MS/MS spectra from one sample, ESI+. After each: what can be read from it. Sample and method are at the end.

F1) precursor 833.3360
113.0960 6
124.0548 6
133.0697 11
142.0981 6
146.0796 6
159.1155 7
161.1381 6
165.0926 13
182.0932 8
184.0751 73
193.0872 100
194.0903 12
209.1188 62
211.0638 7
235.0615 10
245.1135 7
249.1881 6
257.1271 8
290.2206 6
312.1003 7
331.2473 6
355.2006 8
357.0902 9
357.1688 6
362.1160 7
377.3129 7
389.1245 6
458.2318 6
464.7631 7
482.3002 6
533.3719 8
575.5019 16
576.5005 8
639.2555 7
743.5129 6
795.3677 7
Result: By mass alone: 161.1381 C6H17N4O+, 146.0796 C6H12NO3+. No formula scored well. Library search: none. RT 7.2 min.

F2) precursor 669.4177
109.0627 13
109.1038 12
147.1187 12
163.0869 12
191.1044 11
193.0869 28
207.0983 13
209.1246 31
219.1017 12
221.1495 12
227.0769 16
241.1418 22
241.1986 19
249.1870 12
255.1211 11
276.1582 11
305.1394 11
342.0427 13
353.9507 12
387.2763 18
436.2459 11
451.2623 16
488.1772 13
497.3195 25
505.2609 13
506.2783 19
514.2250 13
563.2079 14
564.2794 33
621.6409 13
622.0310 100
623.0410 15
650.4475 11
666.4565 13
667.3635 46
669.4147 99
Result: No formula scored well. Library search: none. RT 7.4 min.

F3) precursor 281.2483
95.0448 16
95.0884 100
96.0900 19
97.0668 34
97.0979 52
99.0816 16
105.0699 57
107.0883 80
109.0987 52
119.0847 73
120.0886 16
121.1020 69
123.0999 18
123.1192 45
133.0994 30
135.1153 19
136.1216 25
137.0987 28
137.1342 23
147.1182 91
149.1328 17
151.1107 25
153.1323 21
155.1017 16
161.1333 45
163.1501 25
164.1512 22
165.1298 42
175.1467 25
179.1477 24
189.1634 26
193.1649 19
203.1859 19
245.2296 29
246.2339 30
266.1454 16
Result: By mass alone: 149.1328 C11H17+, 121.1020 C9H13+, 99.0816 C6H11O+. No formula scored well. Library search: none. RT 7.4 min.

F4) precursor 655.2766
109.0244 10
145.1110 12
149.0984 9
163.1154 12
177.0547 12 C10H9O3+
178.1008 9
179.1446 9
181.0897 9
187.1121 11 C13H15O+
193.0861 14 C11H13O3+
193.1259 10
209.1157 21 C12H17O3+
266.0751 9 C11H12N3O5+
267.1268 15
299.1459 12
415.1765 11
454.2059 9
462.1718 11
471.2582 10
479.2091 9
490.1956 71 C27H28N3O6+ loss of C9H11NO2
491.2189 41
492.2110 13 C27H30N3O6+ loss of C9H9NO2
561.2083 12
567.2618 20 C33H35N4O5+ loss of C3H4O3
576.2249 10
605.2451 100
606.2448 28
635.2817 13
636.2885 10
637.2595 9 C36H37N4O7+ loss of H2O
652.2725 10
652.4469 15
653.2963 11
653.3521 12
655.2863 10
Result: Tentative composition C36H39N4O8+. RT 7.6 min.

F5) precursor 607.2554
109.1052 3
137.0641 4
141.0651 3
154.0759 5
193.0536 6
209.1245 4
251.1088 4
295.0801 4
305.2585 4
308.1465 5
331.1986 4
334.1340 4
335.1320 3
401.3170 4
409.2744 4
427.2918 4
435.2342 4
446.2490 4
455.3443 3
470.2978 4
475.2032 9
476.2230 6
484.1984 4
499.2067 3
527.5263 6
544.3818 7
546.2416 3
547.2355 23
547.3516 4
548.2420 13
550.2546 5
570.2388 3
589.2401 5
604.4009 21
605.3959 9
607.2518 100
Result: Tentative composition C35H35N4O6+. RT 7.7 min.

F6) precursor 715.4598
109.1017 5 C8H13+
138.1020 3
145.0979 3
193.0838 5 C9H14NaO3+
209.1187 6
241.1413 13
334.1604 4
411.2715 9
465.2755 4
497.3090 63 C25H46NaO8+
498.3157 24
575.4938 5
715.4585 100 C36H68NaO12+ (precursor)
Result: Tentative composition C36H68NaO12+. RT 7.8 min.
Chance of each structure for C36H68O12 [M+Na]+: COC(CCCCCCCC(=O)OCC(COC(=O)CCCCCCCC(OC)OC)OC(=O)CCCCCCCC(OC)OC)OC (0.37) | none of these (0.63)

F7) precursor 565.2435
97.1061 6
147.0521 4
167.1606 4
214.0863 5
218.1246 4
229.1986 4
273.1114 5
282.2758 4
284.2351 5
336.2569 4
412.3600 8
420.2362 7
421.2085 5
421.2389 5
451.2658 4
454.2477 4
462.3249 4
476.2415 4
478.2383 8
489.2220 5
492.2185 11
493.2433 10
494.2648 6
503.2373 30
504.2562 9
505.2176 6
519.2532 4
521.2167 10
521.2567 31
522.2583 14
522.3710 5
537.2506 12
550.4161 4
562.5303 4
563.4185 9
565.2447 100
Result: Precursor loses CO to 537.2506, CO2 to 521.2567. No formula scored well. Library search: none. RT 7.9 min.

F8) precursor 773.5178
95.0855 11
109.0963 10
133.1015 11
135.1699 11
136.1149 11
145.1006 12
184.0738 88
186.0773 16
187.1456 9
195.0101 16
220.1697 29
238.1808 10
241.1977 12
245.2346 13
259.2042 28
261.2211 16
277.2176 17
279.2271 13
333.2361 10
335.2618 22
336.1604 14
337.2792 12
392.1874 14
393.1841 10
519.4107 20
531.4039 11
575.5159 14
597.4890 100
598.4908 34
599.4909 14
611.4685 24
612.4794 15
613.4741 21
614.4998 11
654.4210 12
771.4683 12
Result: Precursor loses C6H10O5 to 611.4685, C6H8O6 to 597.4890. By mass alone: 145.1006 C11H13+, 133.1015 C10H13+, 95.0855 C7H11+. No formula scored well. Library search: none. RT 7.9 min.

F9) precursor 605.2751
109.0994 1
117.0328 2 C8H5O+
118.0883 2
123.1203 1
145.0238 1 C4H5N2O4+
157.0981 1 C7H13N2O2+
165.0751 1 C6H13O5+
177.0545 14 C10H9O3+
209.1194 2
247.2073 1
272.1295 1
279.2019 2
283.2174 2 C19H27N2+
316.1202 1
337.0378 1
377.2380 1
448.2561 2
459.2533 1
474.2338 2 C28H32N3O4+ loss of C8H5NO
477.3880 1
486.2549 1 C33H32N3O+ loss of C3H5NO4
487.2483 4
503.2463 1 C32H31N4O2+ loss of C4H6O3
518.2267 2
523.3541 1
532.2612 1 C34H34N3O3+ loss of C2H3NO2
545.2533 11 C34H33N4O3+ loss of C2H4O2
546.2609 6
546.3786 1
547.2671 2
573.2628 2
574.2537 1
603.2640 1
603.3521 1
603.4211 1
605.2772 100 C36H37N4O5+ (precursor)
Result: Tentative composition C36H37N4O5+. RT 8.2 min.

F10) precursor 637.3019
122.1043 6
145.0670 7
157.1069 6 C6H13N4O+
163.1501 6
165.0882 8
211.0985 12
225.1061 6 C7H17N2O6+
231.1463 6
244.1272 6 C10H18N3O4+
271.1232 6 C19H15N2+
292.1478 6 C11H22N3O6+
307.2128 7
313.2036 6 C18H25N4O+
322.1363 8 C15H20N3O5+
379.2051 6 C28H27O+
389.2433 6
395.2918 7
410.1589 6 C23H24NO6+
486.2029 9
545.2505 100
545.3604 6
546.2617 23
563.2895 12
564.2561 8
573.2440 16 C35H33N4O4+ loss of C2H8O2
574.2439 7
575.2705 6
605.2704 42 C36H37N4O5+ loss of CH4O
606.2702 12
607.3112 8
634.1656 20
634.4404 9
634.5007 21
635.1439 34
635.4377 10
637.2993 62 C37H41N4O6+ (precursor)
Result: Tentative composition C37H41N4O6+. Class: Tetrapyrroles and derivatives. RT 8.3 min.
Chance of each structure for C37H40N4O6 [M+H]+: C=Cc1c2[nH]c(c1C)C=C1NC(=C3c4[nH]c(c(C)c4C(=O)C3C(=O)OC)C=c3[nH]c(c(C=O)c3CC)=C2)C(CCC(=O)OCC)C1C (0.15) | C=Cc1c(C)c2cc3[nH]c(cc4nc(c(CC(=O)OC)c5nc(cc1[nH]2)C(C)=C5C(=O)OC)C(CCC(=O)OC)C4C)c(C)c3C=C (0.10) | C=Cc1c(C)c2cc3nc(c(CC(=O)OC)c4nc(cc5[nH]c(cc1[nH]2)c(C)c5CC)C(C)=C4C(=O)OC)C(=CCC(=O)OC)C3C (0.10) | none of these (0.65)

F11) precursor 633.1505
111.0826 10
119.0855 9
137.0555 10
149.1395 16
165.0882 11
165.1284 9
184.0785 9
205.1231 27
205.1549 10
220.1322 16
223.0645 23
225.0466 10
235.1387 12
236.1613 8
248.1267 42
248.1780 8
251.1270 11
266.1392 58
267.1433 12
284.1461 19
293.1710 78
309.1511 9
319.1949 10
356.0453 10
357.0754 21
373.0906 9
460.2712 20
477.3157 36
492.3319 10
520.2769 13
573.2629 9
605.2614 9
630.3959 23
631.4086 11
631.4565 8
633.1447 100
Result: By mass alone: 165.1284 C11H17O+, 149.1395 C5H17N4O+, 119.0855 C9H11+. No formula scored well. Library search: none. RT 8.3 min.

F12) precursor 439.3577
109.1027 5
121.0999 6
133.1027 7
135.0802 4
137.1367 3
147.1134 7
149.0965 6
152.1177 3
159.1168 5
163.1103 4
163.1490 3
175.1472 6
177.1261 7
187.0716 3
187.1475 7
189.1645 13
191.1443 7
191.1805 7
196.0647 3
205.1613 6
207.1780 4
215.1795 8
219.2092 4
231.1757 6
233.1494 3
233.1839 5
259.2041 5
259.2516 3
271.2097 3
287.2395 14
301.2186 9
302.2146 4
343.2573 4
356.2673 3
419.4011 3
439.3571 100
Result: Tentative composition C30H47O2+. RT 8.4 min.

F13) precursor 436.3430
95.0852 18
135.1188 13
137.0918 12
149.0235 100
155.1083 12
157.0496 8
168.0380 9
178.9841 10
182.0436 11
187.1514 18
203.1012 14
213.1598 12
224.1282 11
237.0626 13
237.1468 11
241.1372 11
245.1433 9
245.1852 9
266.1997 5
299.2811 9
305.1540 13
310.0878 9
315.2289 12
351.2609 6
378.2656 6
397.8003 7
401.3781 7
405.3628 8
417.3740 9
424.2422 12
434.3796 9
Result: Tentative composition C26H46NO4+. RT 8.5 min.

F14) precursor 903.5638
123.1160 5 C9H15+
151.1448 5
199.1428 5 C10H19N2O2+
257.1880 5
305.9845 28
306.9836 17
477.4233 6
503.2438 23
504.2424 11
505.2504 6
521.2615 8 C30H37N2O6+
522.2432 5 C30H36NO7+
537.2477 37 C32H33N4O4+
538.2574 32
539.2635 10
541.2621 5
563.2654 5 C34H35N4O4+
565.2498 36
566.2471 19
567.2587 6 C33H35N4O5+
606.2495 7 C37H36NO7+
607.2507 16 C35H35N4O6+
608.2598 7 C37H38NO7+
623.2856 9 C36H39N4O6+
624.2824 19
625.2680 95 C35H37N4O7+
626.2679 50
627.2750 8
715.5756 5 C52H75O+ loss of C3N4O6
799.5734 6
885.5614 25
886.5767 9
887.5361 5 C54H71N4O7+ loss of CH4
887.5794 5
901.5896 8
903.5650 100 C55H75N4O7+ (precursor)
Result: Tentative composition C55H75N4O7+. This spectrum alone may not be enough to confirm it. RT 8.5 min.
Chance of each structure for C55H74N4O7 [M+H]+: C=Cc1c(C)c2cc3nc(c4c5nc(cc6[nH]c(cc1[nH]2)c(C)c6CC)C(C)=C5C(=O)OC4(O)C(=O)OC)C(CCC(=O)OCC=C(C)CCCC(C)CCCC(C)CCCC(C)C)C3C (0.10) | none of these (0.90)

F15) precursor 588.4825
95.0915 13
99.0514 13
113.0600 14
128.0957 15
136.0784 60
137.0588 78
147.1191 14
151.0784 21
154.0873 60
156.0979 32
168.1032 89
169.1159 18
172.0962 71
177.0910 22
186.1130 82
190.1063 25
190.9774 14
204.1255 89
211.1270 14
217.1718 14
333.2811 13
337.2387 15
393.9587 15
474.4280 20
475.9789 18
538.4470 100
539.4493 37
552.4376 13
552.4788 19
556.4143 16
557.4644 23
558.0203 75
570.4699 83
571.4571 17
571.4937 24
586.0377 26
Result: Ion formula C33H66NO7+; adduct and structure open. This scan alone may not settle the call. RT 8.6 min.

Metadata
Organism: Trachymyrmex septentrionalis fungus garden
Acquired on: maXis
Method: C18 UHPLC, maXis Q-TOF ESI
Material: fungus garden
Extract: DCM:MeOH 2:1
Data set: 20180213 NSF FGA metadata MassIVE
